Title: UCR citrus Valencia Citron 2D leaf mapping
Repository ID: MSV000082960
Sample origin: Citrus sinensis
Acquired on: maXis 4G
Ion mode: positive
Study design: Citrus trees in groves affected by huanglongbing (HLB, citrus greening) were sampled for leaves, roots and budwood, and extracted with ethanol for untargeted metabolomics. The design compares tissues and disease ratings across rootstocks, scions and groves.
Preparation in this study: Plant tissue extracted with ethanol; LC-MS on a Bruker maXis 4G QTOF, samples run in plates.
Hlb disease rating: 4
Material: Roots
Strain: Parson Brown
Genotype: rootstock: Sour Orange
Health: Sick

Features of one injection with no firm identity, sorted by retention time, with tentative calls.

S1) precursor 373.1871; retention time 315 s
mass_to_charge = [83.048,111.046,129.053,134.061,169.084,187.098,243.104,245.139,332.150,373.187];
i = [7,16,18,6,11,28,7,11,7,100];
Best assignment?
The ion is C18H29O8+. A better scan would help confirm this.

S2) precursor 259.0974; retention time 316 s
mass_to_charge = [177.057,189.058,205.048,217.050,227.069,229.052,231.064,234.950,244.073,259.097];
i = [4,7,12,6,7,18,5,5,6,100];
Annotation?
The ion is C15H15O4+.

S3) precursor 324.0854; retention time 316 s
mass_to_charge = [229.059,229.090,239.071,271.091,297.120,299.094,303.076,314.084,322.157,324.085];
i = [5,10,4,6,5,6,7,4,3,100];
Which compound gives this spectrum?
The ion is C16H15NNaO5+. This ion alone may not settle the call.

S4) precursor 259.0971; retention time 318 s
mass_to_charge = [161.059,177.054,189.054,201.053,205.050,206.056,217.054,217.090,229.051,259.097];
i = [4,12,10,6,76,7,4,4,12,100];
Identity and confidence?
The ion is C15H15O4+. A better scan would help confirm this. (p = 0.97).
Peaks: 161.059 C10H9O2+ | 177.054 C10H9O3+ | 205.050 C11H9O4+ | 259.097 C15H15O4+ precursor

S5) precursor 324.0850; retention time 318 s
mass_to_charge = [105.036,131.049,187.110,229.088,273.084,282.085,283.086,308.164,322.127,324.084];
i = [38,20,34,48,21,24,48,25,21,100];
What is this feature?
The ion is C16H15NNaO5+. This ion alone may not settle the call.

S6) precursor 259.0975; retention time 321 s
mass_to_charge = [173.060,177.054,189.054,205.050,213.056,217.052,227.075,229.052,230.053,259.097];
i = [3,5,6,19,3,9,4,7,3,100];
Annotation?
Likely formula C15H14O4 ([M+H]+, ion C15H15O4+).

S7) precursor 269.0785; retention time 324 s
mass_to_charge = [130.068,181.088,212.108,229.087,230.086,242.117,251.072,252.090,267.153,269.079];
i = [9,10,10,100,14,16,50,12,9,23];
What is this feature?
Tentative composition C14H14NaO4+. A better scan would help confirm this.

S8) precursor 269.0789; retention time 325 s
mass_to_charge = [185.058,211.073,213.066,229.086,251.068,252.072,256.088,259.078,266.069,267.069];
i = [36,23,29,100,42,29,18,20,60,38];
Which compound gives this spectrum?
Tentative composition C14H14NaO4+. Some main peaks are unassigned, so the spectrum may be mixed.

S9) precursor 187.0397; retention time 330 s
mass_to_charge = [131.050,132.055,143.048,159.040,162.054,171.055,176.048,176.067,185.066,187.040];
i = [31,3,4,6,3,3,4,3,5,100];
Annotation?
Likely formula C11H6O3 ([M+H]+, ion C11H7O3+). A better scan would help confirm this. (p = 0.81).
Peaks: 131.050 C9H7O+ | 187.040 C11H7O3+ precursor
Ranked candidates for C11H6O3 [M+H]+: angelicin, O=c1ccc2ccc3occc3c2o1 18% | Pseudoisopsoralen, O=c1ccc2ccc3ccoc3c2o1 9% | Psoralen, O=c1ccc2cc3ccoc3cc2o1 7% | pyrano[3,2-b][1]benzofuran-2-one, O=c1ccc2oc3ccccc3c2o1 7% | furo[2,3-f]chromen-9-one, O=c1ccoc2ccc3ccoc3c12 6% | not listed 53%

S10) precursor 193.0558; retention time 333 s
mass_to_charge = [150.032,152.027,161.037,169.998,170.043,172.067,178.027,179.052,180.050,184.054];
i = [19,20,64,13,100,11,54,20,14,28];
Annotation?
Reads as calcium adduct ion (CaC6H17O2S+). (p = 0.59)

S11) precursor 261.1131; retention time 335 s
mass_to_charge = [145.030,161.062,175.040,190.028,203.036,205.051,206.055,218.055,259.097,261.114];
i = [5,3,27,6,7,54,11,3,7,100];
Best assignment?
The ion is C15H17O4+. A better scan would help confirm this. (p = 0.93).
Peaks: 175.040 C10H7O3+ | 205.051 C11H9O4+ | 261.114 C15H17O4+ precursor
Ranked candidates for C15H16O4 [M+H]+: Kanzonol Q, COc1c2c(cc3oc(=O)ccc13)OC(C)(C)CC2 5% | COc1cc2ccc(=O)oc2c2c1OC(C)(C)CC2 3% | 5-hydroxy-8-methoxy-3-(1-pentenyl)isocoumarin, CCCC=Cc1cc2c(O)ccc(OC)c2c(=O)o1 3% | 5-hydroxy-7-methoxy-6-(3-methylbut-2-enyl)chromen-2-one, COc1cc2oc(=O)ccc2c(O)c1CC=C(C)C 3% | not listed 86%

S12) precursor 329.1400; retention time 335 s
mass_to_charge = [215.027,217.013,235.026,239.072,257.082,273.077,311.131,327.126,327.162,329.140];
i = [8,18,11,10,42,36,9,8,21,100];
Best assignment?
Tentative composition C19H21O5+.

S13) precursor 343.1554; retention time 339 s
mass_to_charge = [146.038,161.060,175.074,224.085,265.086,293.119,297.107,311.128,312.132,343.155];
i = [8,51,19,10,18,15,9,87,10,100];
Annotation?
The ion is C20H23O5+. A better scan would help confirm this. (p = 0.93).
Peaks: 161.060 C10H9O2+ | 265.086 C17H13O3+ | 311.128 C19H19O4+ | 343.155 C20H23O5+ precursor

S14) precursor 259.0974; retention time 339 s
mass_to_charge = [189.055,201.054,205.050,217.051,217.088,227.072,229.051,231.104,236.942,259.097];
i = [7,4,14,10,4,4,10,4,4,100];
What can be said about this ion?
Likely formula C15H14O4 ([M+H]+, ion C15H15O4+).

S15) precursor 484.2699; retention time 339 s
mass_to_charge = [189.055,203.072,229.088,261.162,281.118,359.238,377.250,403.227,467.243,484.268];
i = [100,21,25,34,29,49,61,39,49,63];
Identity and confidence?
Tentative composition C28H38NO6+. This ion alone may not settle the call. (p = 0.68).
Peaks: 189.055 C11H9O3+ | 281.118 C18H17O3+ | 359.238 C26H31O+ | 403.227 C27H31O3+ | 467.243 C28H35O6+ | 484.268 C28H38NO6+ precursor

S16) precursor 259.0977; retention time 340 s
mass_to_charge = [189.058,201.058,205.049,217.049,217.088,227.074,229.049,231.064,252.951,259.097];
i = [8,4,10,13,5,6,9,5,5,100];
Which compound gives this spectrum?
The ion is C15H15O4+.

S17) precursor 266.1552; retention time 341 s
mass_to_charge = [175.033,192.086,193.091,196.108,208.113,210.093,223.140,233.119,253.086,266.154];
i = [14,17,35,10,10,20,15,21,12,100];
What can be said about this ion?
Tentative composition C18H20NO+. A better scan would help confirm this.

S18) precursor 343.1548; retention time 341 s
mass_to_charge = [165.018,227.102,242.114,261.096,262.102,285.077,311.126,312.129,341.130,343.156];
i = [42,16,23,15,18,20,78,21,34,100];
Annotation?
Tentative composition C20H23O5+.

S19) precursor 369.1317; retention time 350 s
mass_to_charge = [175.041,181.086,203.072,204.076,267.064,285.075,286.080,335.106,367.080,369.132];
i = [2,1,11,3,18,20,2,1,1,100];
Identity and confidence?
Likely formula C19H22O6 ([M+Na]+, ion C19H22NaO6+). A better scan would help confirm this. (p = 0.76).
Peaks: 181.086 C10H13O3+ | 267.064 C14H12NaO4+ | 285.075 C14H14NaO5+ | 369.132 C19H22NaO6+ precursor
Ranked candidates for C19H22O6 [M+Na]+: CC(C)CC(=O)OC1c2c(ccc3ccc(=O)oc23)OC(C)(C)C1O 7% | CCC(C)C(=O)OC1c2c(ccc3ccc(=O)oc23)OC(C)(C)C1O 3% | not listed 90%

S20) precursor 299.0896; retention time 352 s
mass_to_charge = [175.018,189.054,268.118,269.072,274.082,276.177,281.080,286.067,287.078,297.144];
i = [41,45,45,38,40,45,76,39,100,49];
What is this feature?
Tentative composition C15H16NaO5+. Some main peaks are unassigned, so the spectrum may be mixed.

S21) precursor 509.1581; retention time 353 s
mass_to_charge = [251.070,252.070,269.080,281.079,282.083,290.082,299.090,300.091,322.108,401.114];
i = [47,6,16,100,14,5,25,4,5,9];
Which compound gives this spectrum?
Likely formula C29H26O7 ([M+Na]+, ion C29H26NaO7+). A better scan would help confirm this. (p = 0.74).
Peaks: 251.070 C16H11O3+ | 281.079 C15H14NaO4+ | 299.090 C15H16NaO5+

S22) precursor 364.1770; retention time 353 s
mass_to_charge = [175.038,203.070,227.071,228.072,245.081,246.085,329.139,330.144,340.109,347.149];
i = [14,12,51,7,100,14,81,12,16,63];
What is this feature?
Tentatively CC(C)CC(=O)OC1C(O)c2c(ccc3ccc(=O)oc23)OC1(C)C or a related isomer (C19H22O6, [M+NH4]+). (p = 0.51).
Peaks: 203.070 C12H11O3+ | 245.081 C14H13O4+ | 329.139 C19H21O5+ | 347.149 C19H23O6+
Ranked candidates for C19H22O6 [M+NH4]+: CC(C)CC(=O)OC1C(O)c2c(ccc3ccc(=O)oc23)OC1(C)C 34% | CC(C)CC(=O)OC1c2c(ccc3ccc(=O)oc23)OC(C)(C)C1O 8% | CCC(C)C(=O)OC1C(O)c2c(ccc3ccc(=O)oc23)OC1(C)C 6% | CCC(C)C(=O)OC1c2c(ccc3ccc(=O)oc23)OC(C)(C)C1O 3% | not listed 49%

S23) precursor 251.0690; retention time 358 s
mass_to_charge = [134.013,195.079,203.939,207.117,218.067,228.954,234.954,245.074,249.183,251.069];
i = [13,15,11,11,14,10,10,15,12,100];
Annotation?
The ion is C14H12NaO3+. This ion alone may not settle the call.

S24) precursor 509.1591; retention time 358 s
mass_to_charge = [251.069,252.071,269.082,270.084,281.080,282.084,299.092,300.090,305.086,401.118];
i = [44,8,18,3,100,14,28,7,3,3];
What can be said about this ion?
Likely formula C29H26O7 ([M+Na]+, ion C29H26NaO7+). A better scan would help confirm this. (p = 0.86).
Peaks: 251.069 C14H12NaO3+ | 269.082 C16H13O4+ | 281.080 C15H14NaO4+ | 299.092 C17H15O5+

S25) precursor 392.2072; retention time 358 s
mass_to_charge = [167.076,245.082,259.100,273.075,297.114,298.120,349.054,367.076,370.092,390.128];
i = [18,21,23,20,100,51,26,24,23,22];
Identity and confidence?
Ranked ion formulas (unconfirmed): C21H30NO6+ (32% of fragment height).

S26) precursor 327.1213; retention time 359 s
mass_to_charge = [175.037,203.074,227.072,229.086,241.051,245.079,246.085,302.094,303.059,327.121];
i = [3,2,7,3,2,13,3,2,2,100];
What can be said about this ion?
Tentative composition C17H20NaO5+.

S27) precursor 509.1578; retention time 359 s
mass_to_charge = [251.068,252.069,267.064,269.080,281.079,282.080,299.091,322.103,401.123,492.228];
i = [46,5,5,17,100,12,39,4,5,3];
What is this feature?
Likely formula C29H26O7 ([M+Na]+, ion C29H26NaO7+). A better scan would help confirm this. (p = 0.83).
Peaks: 251.068 C14H12NaO3+ | 267.064 C14H12NaO4+ | 269.080 C14H14NaO4+ | 281.079 C15H14NaO4+ | 299.091 C17H15O5+

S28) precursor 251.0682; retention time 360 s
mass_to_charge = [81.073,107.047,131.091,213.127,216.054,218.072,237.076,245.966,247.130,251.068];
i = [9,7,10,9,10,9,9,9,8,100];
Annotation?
Tentative composition C14H12NaO3+. This ion alone may not settle the call.

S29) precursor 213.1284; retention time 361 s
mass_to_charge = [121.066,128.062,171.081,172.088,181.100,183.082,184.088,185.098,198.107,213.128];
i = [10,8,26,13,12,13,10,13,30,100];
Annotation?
Tentative composition C15H17O+. A better scan would help confirm this.

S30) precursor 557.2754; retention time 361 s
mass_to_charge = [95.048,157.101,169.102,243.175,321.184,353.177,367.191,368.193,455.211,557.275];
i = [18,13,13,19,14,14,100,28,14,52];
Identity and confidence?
Tentative composition C31H41O9+. (p = 0.58).
Peaks: 157.101 C12H13+ | 169.102 C13H13+ | 243.175 C17H23O+ | 367.191 C23H27O4+ | 557.275 C31H41O9+ precursor

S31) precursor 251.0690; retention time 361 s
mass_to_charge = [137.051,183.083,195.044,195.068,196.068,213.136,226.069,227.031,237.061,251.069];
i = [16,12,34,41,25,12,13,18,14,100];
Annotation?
The ion is C14H12NaO3+. This ion alone may not settle the call. Some main peaks are unassigned, so the spectrum may be mixed.

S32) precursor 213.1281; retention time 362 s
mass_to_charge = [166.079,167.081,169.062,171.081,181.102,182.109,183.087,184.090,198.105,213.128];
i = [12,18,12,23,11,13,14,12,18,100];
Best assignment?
The ion is C15H17O+. A better scan would help confirm this.

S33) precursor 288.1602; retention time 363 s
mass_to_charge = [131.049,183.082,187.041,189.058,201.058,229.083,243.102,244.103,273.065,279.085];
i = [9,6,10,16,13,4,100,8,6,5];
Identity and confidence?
The ion is C17H22NO3+. A better scan would help confirm this. (p = 0.96).
Peaks: 131.049 C9H7O+ | 183.082 C13H11O+ | 243.102 C15H15O3+

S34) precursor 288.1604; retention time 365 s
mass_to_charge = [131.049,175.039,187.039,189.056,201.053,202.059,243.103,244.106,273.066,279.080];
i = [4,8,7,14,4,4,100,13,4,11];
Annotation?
The ion is C17H22NO3+. A better scan would help confirm this. (p = 0.97).
Peaks: 175.039 C10H7O3+ | 187.039 C11H7O3+ | 243.103 C15H15O3+
